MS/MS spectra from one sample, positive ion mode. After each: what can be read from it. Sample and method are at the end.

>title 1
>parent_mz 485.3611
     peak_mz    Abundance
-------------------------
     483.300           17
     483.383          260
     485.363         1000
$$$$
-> The ion is C29H50NaO4+. This ion alone may not settle the call. RT = 8.3 min

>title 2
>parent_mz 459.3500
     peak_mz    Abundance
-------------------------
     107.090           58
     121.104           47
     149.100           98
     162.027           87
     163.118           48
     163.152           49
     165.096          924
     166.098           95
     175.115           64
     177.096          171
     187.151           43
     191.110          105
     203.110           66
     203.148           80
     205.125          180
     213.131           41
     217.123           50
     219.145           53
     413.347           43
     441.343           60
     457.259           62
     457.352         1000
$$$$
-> The ion is C29H47O4+. This scan alone may not settle the call. Some main peaks are unassigned, so the spectrum may be mixed. RT = 8.1 min

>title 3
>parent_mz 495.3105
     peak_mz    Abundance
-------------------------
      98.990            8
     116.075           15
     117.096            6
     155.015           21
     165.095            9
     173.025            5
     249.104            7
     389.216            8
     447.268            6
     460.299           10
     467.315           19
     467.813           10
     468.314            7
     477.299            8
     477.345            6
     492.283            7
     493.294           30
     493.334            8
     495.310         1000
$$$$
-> Ion formula probably C26H43N2O7+. This scan alone may not settle the call. RT = 7.2 min

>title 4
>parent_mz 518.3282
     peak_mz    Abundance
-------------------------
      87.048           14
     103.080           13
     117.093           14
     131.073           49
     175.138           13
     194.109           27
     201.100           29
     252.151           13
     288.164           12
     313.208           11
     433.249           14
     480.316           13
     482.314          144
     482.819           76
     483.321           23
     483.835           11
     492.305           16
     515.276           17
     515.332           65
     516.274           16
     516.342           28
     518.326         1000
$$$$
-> Ion formula probably C26H49NO7P+. This scan alone may not settle the call. RT = 7.0 min

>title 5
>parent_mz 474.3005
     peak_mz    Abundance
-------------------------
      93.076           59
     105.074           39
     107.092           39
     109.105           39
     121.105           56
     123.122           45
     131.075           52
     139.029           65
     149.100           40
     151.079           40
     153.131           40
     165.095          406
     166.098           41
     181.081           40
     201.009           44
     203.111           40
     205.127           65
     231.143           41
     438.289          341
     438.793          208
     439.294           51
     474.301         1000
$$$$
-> Not annotated. RT = 7.1 min

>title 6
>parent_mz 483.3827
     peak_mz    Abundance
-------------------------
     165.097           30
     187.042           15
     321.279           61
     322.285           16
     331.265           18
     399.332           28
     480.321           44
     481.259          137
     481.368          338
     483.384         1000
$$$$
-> Ion formula probably C30H52NaO3+. This scan alone may not settle the call. RT = 8.1 min

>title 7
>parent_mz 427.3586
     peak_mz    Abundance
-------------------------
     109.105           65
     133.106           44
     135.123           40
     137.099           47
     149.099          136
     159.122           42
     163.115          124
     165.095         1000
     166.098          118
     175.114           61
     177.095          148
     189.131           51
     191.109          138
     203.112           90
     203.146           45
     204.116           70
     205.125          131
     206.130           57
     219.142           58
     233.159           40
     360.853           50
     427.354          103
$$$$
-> Ion formula probably C29H47O2+. This scan alone may not settle the call. Some main peaks are unassigned, so the spectrum may be mixed. RT = 8.3 min

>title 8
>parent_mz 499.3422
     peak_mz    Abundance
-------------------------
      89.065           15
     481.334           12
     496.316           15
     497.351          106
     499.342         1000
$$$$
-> Ion formula probably C29H48NaO5+. This scan alone may not settle the call. RT = 8.1 min

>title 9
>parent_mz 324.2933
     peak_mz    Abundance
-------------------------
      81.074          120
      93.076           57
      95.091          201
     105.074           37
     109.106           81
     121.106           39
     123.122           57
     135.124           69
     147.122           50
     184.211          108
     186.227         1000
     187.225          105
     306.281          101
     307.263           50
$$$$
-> The ion is C20H38NO2+. Some main peaks are unassigned, so the spectrum may be mixed. RT = 7.4 min

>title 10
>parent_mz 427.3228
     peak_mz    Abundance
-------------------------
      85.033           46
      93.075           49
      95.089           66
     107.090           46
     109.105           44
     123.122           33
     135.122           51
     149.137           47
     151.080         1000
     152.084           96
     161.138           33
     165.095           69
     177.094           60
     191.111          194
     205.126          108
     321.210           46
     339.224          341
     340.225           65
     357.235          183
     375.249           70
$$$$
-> Ion C28H43O3+, likely [M+H]+ of C28H42O3; structure open. Some main peaks are unassigned, so the spectrum may be mixed. RT = 7.3 min

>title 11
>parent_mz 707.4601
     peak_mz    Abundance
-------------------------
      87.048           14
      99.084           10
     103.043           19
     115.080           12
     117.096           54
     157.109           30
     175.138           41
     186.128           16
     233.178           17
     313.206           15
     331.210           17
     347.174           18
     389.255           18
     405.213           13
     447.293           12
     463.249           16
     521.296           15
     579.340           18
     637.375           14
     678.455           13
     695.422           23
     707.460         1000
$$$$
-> Ion formula probably C34H68NaO13+. This scan alone may not settle the call. RT = 8.1 min

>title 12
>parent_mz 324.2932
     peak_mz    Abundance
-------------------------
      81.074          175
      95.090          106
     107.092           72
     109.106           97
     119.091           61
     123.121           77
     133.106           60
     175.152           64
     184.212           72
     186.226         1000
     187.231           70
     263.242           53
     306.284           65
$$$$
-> The ion is C20H38NO2+. Some main peaks are unassigned, so the spectrum may be mixed. RT = 7.5 min

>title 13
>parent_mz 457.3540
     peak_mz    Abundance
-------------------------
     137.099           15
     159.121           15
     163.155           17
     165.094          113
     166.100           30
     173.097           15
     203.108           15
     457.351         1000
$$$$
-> Ion formula probably C26H49O6+. This scan alone may not settle the call. RT = 8.0 min

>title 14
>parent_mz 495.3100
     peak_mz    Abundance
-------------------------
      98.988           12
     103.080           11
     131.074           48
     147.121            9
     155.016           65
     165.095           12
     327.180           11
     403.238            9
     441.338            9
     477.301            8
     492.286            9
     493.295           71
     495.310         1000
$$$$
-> Ion formula probably C24H48O8P+. This scan alone may not settle the call. RT = 7.4 min

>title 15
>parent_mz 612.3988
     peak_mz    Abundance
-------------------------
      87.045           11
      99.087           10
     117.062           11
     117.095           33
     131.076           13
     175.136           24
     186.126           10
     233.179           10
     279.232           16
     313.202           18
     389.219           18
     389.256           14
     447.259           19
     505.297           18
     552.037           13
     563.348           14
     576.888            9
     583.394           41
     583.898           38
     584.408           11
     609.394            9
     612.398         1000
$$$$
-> Neutral losses: CO to 584.408. RT = 8.0 min

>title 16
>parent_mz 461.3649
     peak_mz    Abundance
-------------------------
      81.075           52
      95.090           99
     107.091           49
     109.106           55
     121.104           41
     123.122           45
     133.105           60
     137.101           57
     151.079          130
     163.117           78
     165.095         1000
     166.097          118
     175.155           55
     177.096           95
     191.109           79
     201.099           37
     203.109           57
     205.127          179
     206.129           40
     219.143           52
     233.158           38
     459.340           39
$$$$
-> Ion formula probably C29H49O4+. This scan alone may not settle the call. Some main peaks are unassigned, so the spectrum may be mixed. RT = 7.4 min

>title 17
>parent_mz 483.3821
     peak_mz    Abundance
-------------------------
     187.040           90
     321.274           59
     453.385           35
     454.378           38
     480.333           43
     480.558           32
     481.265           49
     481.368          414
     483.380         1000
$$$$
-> Ion formula probably C30H52NaO3+. This scan alone may not settle the call. RT = 8.2 min

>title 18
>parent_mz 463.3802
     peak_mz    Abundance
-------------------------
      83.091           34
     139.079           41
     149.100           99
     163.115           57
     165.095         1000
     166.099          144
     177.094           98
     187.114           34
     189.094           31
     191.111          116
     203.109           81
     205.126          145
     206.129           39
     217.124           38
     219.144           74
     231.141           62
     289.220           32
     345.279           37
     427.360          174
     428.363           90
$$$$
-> Ion formula probably C29H51O4+. This ion alone may not settle the call. Some main peaks are unassigned, so the spectrum may be mixed. RT = 8.3 min

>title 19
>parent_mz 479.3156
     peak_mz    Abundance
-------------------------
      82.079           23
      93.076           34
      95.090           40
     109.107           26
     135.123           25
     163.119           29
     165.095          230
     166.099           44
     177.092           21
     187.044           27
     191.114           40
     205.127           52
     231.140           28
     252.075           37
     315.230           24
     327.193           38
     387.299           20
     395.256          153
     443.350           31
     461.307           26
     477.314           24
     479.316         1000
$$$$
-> Ion formula probably C29H44NaO4+. This scan alone may not settle the call. RT = 7.6 min

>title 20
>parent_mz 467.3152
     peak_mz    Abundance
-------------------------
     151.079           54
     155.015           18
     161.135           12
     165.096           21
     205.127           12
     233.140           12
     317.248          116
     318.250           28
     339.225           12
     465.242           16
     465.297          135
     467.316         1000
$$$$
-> Ion formula probably C28H44NaO4+. This scan alone may not settle the call. RT = 7.2 min

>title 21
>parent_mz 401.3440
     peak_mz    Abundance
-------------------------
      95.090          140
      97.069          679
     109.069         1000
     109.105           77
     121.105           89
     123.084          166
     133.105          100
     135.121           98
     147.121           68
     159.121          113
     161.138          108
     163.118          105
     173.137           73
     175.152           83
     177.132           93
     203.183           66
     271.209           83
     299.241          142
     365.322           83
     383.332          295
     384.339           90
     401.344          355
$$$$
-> Ion C27H45O2+, likely [M+H]+ of C27H44O2; structure open. Some main peaks are unassigned, so the spectrum may be mixed. RT = 8.2 min

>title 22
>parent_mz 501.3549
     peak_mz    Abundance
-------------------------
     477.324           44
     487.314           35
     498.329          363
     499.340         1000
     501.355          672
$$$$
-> Tentative formulas, best first: C26H49N2O7+, score 0.11. RT = 7.2 min

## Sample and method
Organism or sample type: Mus musculus
Mass spectrometer: impact
Sample: treatment: Trypanosoma cruzi infection (CL+Luc); material: feces; time: day 0 post-infection; method: LC-MS C18 positive ESI, maXis Impact; health: Chagas disease (infected); infection phase: pre; latitude and longitude as deposited: 32.84 N, 117.26 W; extract: 50% methanol
Tags: Chagas, fecal, Trypanosoma cruzi
